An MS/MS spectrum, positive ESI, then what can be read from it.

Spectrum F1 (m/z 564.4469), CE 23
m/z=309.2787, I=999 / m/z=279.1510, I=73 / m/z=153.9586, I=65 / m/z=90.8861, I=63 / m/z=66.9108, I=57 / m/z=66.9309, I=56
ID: Ion formula probably C30H62NO8+. (p = 0.51). Retention 5.4 min.
Fragment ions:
m/z 309.2787 C20H37O2+

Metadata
Sample origin: Homo sapiens
MS platform: Thermo Orbitrap Exploris 240
Preparation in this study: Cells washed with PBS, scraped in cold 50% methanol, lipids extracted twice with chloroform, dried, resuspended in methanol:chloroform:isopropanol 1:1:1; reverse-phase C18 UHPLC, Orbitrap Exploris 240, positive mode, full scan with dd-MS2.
Time: 72 hours post infection
Strain: HFF-hTERT fibroblasts
Material: cultured fibroblast cells
Treatment: mock infection
Data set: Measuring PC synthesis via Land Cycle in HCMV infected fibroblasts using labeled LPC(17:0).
